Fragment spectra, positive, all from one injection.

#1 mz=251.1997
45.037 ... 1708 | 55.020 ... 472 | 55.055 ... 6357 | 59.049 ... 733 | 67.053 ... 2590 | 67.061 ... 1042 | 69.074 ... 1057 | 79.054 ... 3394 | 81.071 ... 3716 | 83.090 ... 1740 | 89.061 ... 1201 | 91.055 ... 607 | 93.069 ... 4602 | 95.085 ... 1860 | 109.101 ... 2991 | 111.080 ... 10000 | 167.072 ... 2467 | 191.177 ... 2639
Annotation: Likely formula C16H26O2 ([M+H]+, ion C16H27O2+). (p = 0.74). Observed at 425 s.
Fragment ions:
- 55.055 = C4H7+
- 59.049 = C3H7O+
- 67.053 = C5H7+
- 79.054 = C6H7+
- 81.071 = C6H9+
- 91.055 = C7H7+
- 93.069 = C7H9+
- 95.085 = C7H11+
- 109.101 = C8H13+
- 111.080 = C7H11O+
Ranked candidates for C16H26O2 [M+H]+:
- Sclareolide, CC1(C)CCCC2(C)C1CCC1(C)OC(=O)CC12, p=30%
- none of these, p=70%

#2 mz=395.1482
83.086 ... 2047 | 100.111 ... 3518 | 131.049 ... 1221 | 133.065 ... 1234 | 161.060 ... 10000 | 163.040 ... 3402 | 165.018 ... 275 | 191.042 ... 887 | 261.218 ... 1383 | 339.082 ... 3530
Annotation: Ion formula probably C23H23O6+. This scan alone may not settle the call. (p = 0.78). Observed at 425 s.
Fragment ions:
- 83.086 = C6H11+
- 131.049 = C9H7O+
- 133.065 = C9H9O+
- 161.060 = C10H9O2+
- 163.040 = C9H7O3+

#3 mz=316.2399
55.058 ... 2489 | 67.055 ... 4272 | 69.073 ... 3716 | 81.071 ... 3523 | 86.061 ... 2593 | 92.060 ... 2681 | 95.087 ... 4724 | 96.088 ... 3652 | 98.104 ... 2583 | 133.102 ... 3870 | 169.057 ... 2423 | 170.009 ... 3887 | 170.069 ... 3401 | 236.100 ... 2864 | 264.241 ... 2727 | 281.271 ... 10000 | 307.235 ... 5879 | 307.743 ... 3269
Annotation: Small ions: 133.102 C10H13+, 95.087 C7H11+, 86.061 C4H8NO+, 81.071 C6H9+, 67.055 C5H7+. Observed at 428 s.

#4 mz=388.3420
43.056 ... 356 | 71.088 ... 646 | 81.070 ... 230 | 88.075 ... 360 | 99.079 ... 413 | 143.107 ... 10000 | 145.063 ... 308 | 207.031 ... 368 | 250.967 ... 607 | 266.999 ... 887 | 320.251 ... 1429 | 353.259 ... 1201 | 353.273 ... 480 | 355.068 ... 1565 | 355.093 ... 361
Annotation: Ranked ion formulas (unconfirmed): C22H46NO4+ 0.31. Observed at 428 s.

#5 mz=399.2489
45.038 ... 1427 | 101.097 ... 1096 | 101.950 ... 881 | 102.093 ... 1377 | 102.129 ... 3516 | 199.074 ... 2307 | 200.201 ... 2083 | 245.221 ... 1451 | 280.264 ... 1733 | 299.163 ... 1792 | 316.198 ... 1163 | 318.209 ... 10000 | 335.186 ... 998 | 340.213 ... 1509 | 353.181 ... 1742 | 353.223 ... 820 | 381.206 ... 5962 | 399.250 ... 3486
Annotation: Ion formula probably C18H40O7P+. This scan alone may not settle the call. Some main peaks are unassigned, so the spectrum may be mixed. Observed at 428 s.

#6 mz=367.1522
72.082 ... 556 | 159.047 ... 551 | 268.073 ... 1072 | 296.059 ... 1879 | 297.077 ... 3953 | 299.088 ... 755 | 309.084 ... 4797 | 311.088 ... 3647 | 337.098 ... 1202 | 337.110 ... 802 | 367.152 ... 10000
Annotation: Ion formula probably C22H23O5+. May be an in-source fragment. Observed at 432 s.

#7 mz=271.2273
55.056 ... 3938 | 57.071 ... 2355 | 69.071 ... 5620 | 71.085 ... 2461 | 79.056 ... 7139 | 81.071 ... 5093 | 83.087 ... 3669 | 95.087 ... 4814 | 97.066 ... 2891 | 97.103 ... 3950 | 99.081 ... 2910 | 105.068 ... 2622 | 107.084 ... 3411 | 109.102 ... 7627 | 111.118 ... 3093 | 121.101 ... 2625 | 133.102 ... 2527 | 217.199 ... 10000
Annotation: Ion formula C16H31O3+; adduct and structure open. Observed at 435 s.

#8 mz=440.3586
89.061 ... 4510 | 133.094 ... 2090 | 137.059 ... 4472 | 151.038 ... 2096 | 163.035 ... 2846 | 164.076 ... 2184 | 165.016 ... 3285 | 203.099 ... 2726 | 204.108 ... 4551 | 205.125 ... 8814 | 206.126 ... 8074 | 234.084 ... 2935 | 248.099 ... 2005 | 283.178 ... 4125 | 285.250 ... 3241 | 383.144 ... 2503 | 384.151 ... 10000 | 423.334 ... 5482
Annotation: Ion formula probably C22H50NO7+. This scan alone may not settle the call. Some main peaks are unassigned, so the spectrum may be mixed. Observed at 436 s.

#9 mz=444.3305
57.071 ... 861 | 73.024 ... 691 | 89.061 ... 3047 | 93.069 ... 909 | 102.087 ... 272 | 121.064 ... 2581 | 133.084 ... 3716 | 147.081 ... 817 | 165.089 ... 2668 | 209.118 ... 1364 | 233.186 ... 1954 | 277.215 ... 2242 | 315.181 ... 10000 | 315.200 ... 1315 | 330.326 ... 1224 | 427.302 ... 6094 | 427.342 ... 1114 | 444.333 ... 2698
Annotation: Ion formula C24H46NO6+; adduct and structure open. This scan alone may not settle the call. Observed at 436 s.

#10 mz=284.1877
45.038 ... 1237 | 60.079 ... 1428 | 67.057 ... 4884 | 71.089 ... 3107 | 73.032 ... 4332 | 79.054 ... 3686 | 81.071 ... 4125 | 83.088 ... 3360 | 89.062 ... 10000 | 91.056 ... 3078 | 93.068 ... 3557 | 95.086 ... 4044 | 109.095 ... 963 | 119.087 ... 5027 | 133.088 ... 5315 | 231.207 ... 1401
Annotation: Small ions: 119.087 C9H11+, 95.086 C7H11+, 79.054 C6H7+. Observed at 437 s.

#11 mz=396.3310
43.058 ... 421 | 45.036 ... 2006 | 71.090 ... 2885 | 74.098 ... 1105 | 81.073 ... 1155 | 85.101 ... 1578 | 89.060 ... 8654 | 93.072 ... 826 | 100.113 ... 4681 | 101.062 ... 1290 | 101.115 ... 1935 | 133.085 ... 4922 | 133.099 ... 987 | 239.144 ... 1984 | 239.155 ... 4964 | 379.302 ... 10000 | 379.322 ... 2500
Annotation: Ion formula probably C20H46NO6+. Observed at 437 s.

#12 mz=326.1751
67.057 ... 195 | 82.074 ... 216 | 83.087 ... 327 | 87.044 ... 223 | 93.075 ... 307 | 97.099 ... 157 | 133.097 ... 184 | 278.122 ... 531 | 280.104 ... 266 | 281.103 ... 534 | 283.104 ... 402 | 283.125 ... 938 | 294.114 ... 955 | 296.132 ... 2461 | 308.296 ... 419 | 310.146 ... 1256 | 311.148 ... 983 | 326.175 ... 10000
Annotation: Small ions: 87.044 C4H7O2+, 83.087 C6H11+. Observed at 439 s.

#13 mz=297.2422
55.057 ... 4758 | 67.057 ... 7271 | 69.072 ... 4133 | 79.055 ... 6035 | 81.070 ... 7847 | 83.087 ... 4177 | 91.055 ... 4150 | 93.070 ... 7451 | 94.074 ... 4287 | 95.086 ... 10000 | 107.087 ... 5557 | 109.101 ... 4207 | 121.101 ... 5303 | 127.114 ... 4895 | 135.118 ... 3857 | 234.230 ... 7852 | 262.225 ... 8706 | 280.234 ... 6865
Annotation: Ion formula C18H33O3+; adduct and structure open. Some main peaks are unassigned, so the spectrum may be mixed. Observed at 440 s.

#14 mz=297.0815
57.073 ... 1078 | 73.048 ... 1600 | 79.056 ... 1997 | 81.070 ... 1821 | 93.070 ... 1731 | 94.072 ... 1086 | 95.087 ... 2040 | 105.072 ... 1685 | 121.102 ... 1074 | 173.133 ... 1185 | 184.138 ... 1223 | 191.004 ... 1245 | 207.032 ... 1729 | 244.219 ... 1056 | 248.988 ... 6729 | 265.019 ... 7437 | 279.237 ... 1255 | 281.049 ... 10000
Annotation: Small ions: 173.133 C13H17+, 121.102 C9H13+, 95.087 C7H11+, 93.070 C7H9+, 81.070 C6H9+, 79.056 C6H7+. Observed at 443 s.

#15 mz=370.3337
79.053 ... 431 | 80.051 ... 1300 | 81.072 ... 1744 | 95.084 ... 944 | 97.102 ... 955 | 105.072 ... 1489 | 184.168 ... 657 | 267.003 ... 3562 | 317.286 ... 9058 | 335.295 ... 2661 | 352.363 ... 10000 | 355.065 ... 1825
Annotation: Mass differences fit H2O + NH3 to 335.295. Small ions: 97.102 C7H13+. Observed at 444 s.

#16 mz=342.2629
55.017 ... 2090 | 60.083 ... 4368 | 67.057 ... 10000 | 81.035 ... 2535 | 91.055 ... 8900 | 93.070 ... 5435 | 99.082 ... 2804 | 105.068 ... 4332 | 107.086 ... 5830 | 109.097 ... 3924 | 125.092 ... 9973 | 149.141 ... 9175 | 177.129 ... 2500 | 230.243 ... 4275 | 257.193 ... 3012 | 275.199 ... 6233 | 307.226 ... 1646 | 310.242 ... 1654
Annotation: Ion formula C19H36NO4+; adduct and structure open. Observed at 445 s.

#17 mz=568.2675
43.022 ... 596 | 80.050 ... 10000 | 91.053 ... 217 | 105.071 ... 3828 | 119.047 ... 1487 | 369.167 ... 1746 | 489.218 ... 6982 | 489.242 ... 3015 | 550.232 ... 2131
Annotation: Small ions: 105.071 C8H9+, 80.050 C5H6N+. Observed at 450 s.

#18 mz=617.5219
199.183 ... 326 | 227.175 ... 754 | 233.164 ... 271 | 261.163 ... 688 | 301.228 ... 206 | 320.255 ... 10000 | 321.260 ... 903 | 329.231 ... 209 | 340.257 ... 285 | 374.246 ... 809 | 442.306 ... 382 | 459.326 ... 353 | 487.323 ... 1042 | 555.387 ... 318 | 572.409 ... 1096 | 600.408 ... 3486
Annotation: Ion formula probably C36H70N2NaO4+. (p = 0.73). Observed at 452 s.
Fragment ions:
- 320.255 = C18H35NNaO2+

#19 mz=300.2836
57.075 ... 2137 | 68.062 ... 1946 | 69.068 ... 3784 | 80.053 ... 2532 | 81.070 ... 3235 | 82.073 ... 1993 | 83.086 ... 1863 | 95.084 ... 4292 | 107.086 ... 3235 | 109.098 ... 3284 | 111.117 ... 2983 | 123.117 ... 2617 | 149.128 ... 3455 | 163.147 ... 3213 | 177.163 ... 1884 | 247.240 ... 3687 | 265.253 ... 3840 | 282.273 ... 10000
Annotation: Mass differences fit H2O to 282.273. Small ions: 83.086 C6H11+, 81.070 C6H9+. Observed at 453 s.

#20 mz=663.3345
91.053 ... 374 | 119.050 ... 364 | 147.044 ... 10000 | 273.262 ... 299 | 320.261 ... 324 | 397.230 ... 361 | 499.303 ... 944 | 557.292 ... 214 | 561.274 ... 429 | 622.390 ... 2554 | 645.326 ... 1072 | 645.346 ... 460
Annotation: Ranked ion formulas (unconfirmed): C43H43N4O3+ 0.08. Mass differences fit H2O to 645.326. Observed at 453 s.

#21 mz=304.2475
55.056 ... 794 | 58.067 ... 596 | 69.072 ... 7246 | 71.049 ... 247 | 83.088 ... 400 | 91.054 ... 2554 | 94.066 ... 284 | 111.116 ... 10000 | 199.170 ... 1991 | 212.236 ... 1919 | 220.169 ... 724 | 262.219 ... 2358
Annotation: Likely 2,2,4-Trimethyl-1,3-pentadienol diisobutyrate, CC(C)C(=O)OCC(C)(C)C(OC(=O)C(C)C)C(C)C (C16H30O4, [M+NH4]+). (p = 0.86). Observed at 454 s.
Fragment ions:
- 91.054 = C7H7+
- 111.116 = C8H15+
- 199.170 = C12H23O2+
- 212.236 = C14H30N+
- 220.169 = C14H22NO+
Ranked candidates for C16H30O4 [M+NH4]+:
- 2,2,4-Trimethyl-1,3-pentadienol diisobutyrate, CC(C)C(=O)OCC(C)(C)C(OC(=O)C(C)C)C(C)C, p=86%
- none of these, p=14%

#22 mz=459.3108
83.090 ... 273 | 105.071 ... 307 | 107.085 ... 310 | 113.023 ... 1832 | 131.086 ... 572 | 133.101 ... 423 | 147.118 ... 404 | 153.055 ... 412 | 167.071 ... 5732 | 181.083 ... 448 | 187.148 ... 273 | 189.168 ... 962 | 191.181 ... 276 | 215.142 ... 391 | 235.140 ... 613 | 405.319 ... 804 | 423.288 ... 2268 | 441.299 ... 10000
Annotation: [M+H]+ of C28H42O5; a weak lead is C=C1CCC2C(C)(CC(O)C=C(C)C)C(O)CCC2(C)C1Cc1c(OC)oc(C)c(C)c1=O or something close to it. (p = 0.50). Observed at 454 s.
Fragment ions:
- 113.023 = C5H5O3+
- 131.086 = C10H11+
- 133.101 = C10H13+
- 153.055 = C8H9O3+
- 167.071 = C9H11O3+
- 423.288 = C28H39O3+
- 441.299 = C28H41O4+
Ranked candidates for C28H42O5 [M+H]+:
- C=C1CCC2C(C)(CC(O)C=C(C)C)C(O)CCC2(C)C1Cc1c(OC)oc(C)c(C)c1=O, p=8%
- candelalide C, C=C1CCC2C3(C)CCC(C(C)(C)O)OC3CCC2(C)C1Cc1c(OC)oc(C)c(C)c1=O, p=6%
- none of these, p=86%

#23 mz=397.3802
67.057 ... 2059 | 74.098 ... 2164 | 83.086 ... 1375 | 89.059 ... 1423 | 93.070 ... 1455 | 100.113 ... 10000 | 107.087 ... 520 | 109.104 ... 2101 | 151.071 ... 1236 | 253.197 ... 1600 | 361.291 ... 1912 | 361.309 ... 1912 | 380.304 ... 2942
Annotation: Ranked ion formulas (unconfirmed): C24H49N2O2+ 0.16. Small ions: 107.087 C8H11+, 100.113 C6H14N+, 93.070 C7H9+, 89.059 C4H9O2+, 83.086 C6H11+. Observed at 454 s.

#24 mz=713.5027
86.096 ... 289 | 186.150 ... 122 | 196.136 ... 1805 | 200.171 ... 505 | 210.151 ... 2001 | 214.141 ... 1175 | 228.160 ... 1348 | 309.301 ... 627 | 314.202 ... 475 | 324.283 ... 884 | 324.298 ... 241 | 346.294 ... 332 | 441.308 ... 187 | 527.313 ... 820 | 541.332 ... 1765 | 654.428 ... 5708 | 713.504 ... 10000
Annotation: Mass differences fit C3H9N to 654.428. Small ions: 86.096 C5H12N+. Observed at 454 s.

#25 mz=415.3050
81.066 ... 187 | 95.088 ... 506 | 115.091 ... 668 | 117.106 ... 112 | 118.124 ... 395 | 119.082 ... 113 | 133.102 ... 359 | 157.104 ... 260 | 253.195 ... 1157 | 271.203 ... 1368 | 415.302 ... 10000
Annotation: Ion formula probably C21H44NaO6+. This ion alone may not settle the call. Observed at 457 s.

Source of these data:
Acquired on: TripleTOF 5600
Sample: method: positive mode, TripleTOF 5600; run type: pooled QC
Project: Nitrogen deposition soil samples
Accession: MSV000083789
